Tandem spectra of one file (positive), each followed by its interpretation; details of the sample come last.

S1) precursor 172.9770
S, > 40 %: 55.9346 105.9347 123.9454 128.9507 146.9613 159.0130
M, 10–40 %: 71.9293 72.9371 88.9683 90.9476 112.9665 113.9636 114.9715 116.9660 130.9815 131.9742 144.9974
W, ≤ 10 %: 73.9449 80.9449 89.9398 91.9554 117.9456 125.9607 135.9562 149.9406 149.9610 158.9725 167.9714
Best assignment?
Likely inorganic or metal-containing ion. Confidence 0.80. Retention 101 s.

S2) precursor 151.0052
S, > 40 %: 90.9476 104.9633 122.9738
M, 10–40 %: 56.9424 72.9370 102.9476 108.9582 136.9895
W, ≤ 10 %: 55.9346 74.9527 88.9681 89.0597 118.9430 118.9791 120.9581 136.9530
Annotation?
Likely inorganic or metal-containing ion. Confidence 0.80. Retention 101 s.

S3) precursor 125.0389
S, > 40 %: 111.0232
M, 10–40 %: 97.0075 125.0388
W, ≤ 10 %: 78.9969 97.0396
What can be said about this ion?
Reads as aluminium adduct ion (AlC2H10O4+). Confidence 0.86. Retention 101 s.

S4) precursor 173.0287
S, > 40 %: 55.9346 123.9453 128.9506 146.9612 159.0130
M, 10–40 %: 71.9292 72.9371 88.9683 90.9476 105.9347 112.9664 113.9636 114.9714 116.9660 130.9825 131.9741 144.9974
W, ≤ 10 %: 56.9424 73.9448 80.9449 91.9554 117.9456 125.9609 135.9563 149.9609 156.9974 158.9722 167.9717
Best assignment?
Likely inorganic or metal-containing ion. Confidence 0.80. Retention 101 s.

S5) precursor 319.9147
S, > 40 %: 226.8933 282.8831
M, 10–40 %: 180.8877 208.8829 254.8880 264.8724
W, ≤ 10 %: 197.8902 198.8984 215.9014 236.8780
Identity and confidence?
Likely inorganic or metal-containing ion. Confidence 0.80. Retention 101 s.

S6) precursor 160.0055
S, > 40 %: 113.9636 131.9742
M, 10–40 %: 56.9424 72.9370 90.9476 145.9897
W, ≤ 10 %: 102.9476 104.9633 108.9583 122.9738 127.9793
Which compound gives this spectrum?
Likely inorganic or metal-containing ion. Confidence 0.80. Retention 102 s.

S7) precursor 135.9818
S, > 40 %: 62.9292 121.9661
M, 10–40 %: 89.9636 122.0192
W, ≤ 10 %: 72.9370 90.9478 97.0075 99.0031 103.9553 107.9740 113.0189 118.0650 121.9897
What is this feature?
Likely inorganic or metal-containing ion. Confidence 0.80. Retention 102 s.

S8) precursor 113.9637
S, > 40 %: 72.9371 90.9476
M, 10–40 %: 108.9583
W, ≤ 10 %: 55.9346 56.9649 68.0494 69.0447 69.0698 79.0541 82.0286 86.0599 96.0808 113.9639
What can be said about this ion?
Reads as iron adduct ion (FeC2H4NO+). Confidence 0.97. Retention 102 s.

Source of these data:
Instrument: Q Exactive
Run type: blank
Dataset: BAAT knockout mouse metabolome
Keywords: Mouse, bile acid, BAAT
Accession: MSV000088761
